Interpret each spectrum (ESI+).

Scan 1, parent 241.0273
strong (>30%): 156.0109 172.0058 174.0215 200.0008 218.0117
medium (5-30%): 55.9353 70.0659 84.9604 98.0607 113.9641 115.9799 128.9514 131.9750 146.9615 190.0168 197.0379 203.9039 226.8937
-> Probably not a sample metabolite as such: iron adduct ion, FeC8H13N2O3+. Estimated probability 0.56. Elutes at 926 s.

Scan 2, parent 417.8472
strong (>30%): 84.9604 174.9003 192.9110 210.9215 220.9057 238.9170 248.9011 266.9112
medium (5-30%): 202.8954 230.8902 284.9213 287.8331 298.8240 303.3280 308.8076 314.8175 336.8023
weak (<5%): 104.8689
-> Likely inorganic or metal-containing ion. Estimated probability 0.80. Elutes at 927 s.

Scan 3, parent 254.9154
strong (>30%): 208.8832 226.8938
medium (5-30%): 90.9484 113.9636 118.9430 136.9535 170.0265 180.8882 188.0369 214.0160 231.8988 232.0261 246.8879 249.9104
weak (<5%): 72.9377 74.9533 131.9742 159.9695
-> Likely inorganic or metal-containing ion. Estimated probability 0.65. Elutes at 928 s.

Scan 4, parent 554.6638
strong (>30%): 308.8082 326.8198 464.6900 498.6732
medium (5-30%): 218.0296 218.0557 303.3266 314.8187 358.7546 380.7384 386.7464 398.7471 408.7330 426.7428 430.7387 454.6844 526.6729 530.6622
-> Likely inorganic or metal-containing ion. Estimated probability 0.80. Elutes at 935 s.

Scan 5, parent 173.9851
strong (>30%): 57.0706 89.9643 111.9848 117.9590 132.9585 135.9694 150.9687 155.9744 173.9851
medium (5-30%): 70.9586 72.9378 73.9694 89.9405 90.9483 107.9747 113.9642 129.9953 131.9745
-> Likely inorganic or metal-containing ion. Estimated probability 0.80. Elutes at 939 s.

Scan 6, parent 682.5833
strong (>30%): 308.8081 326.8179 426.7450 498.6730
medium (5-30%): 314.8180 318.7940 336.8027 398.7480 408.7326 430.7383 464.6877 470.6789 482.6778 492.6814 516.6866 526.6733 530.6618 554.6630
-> Likely inorganic or metal-containing ion. Estimated probability 0.65. Elutes at 943 s.

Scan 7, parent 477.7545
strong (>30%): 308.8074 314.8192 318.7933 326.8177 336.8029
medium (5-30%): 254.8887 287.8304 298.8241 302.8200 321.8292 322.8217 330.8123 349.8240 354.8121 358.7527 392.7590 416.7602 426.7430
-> Likely inorganic or metal-containing ion. Estimated probability 0.80. Elutes at 946 s.

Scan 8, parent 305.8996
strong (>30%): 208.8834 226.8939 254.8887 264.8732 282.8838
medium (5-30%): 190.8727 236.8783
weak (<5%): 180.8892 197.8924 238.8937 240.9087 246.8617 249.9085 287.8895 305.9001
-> Likely inorganic or metal-containing ion. Estimated probability 0.80. Elutes at 947 s.

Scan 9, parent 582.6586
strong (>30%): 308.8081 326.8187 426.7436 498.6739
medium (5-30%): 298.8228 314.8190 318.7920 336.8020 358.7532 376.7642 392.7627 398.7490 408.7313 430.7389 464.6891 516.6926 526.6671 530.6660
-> Likely inorganic or metal-containing ion. Estimated probability 0.80. Elutes at 948 s.

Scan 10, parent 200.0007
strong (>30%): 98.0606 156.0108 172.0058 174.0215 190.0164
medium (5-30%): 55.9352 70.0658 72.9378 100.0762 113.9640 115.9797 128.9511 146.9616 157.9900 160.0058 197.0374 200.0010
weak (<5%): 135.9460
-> Probably not a sample metabolite as such: iron adduct ion, FeC6H10NO3+. Estimated probability 0.94. Elutes at 949 s.

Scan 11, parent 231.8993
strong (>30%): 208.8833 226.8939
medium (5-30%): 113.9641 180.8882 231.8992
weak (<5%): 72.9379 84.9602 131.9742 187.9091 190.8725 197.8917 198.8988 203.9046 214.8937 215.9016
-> Likely inorganic or metal-containing ion. Estimated probability 0.80. Elutes at 949 s.

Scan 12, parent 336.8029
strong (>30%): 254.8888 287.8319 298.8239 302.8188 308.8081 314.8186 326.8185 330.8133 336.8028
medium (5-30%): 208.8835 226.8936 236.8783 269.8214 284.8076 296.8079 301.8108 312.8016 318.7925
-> Likely inorganic or metal-containing ion. Estimated probability 0.80. Elutes at 950 s.

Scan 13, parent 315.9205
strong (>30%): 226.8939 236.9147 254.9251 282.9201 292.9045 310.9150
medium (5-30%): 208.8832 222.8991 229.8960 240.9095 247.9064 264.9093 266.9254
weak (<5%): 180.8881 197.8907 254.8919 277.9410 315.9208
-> Likely inorganic or metal-containing ion. Estimated probability 0.80. Elutes at 950 s.

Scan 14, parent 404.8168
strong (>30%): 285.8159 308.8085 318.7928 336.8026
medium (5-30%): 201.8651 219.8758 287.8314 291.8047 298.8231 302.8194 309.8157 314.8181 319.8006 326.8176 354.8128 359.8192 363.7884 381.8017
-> Likely inorganic or metal-containing ion. Estimated probability 0.80. Elutes at 950 s.

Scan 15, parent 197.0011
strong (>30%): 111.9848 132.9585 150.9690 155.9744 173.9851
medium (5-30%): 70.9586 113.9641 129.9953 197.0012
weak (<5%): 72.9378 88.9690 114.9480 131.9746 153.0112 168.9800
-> Likely inorganic or metal-containing ion. Estimated probability 0.80. Elutes at 951 s.

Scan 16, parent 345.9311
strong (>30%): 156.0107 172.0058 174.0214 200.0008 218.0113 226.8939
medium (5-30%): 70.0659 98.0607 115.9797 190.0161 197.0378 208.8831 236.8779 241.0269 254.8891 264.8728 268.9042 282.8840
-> No annotation. Elutes at 951 s.

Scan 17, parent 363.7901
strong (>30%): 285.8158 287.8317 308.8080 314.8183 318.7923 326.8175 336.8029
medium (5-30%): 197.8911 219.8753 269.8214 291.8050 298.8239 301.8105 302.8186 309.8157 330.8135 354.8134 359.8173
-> Likely inorganic or metal-containing ion. Estimated probability 0.80. Elutes at 952 s.

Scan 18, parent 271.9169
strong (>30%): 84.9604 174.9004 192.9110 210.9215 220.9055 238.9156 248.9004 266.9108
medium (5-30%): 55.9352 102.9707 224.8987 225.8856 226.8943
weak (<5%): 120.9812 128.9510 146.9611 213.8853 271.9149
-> Likely inorganic or metal-containing ion. Estimated probability 0.80. Elutes at 952 s.

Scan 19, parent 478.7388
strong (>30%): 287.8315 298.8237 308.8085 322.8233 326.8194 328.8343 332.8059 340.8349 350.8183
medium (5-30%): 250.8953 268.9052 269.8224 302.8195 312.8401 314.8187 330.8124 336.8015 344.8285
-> Likely inorganic or metal-containing ion. Estimated probability 0.80. Elutes at 952 s.

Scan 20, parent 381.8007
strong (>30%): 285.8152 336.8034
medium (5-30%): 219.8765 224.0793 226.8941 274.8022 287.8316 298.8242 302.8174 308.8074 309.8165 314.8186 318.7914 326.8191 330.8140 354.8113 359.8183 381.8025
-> Likely inorganic or metal-containing ion. Estimated probability 0.80. Elutes at 952 s.

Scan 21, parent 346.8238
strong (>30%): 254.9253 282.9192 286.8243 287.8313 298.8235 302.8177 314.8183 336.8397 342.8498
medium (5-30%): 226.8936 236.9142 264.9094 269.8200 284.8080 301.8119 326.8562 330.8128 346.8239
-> Likely inorganic or metal-containing ion. Estimated probability 0.80. Elutes at 953 s.

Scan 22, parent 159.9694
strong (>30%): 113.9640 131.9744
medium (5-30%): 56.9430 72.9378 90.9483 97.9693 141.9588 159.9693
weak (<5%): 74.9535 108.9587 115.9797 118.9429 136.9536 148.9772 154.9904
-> Likely inorganic or metal-containing ion. Estimated probability 0.80. Elutes at 953 s.

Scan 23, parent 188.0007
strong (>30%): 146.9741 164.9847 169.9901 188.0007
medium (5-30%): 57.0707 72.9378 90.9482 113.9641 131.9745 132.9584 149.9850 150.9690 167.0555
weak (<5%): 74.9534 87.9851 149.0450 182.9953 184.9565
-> Likely siloxane background ion. Estimated probability 0.95. Elutes at 954 s.

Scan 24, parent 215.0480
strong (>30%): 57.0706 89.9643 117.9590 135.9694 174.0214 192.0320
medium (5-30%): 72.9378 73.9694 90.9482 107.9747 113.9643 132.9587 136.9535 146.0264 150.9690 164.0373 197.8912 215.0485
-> Probably not a sample metabolite as such: iron adduct ion, FeC7H15N2O2+. Estimated probability 0.92. Elutes at 954 s.

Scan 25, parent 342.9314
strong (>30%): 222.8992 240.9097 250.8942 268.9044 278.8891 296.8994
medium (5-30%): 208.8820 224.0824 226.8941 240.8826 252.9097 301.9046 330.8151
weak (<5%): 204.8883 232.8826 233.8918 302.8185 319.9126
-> Likely inorganic or metal-containing ion. Estimated probability 0.80. Elutes at 954 s.

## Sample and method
Acquired on: Q Exactive HF
Study design: Method validation of native metabolomics, where chymotrypsin is infused post-column to detect protein-small molecule binding. Runs include a cyanobacterial crude extract, blanks, QC and standards or purified compounds tested for binding.
Run type: blank
Data set: Native Metabolomics - Chymotrypsin Binding Validation Experiments
Repository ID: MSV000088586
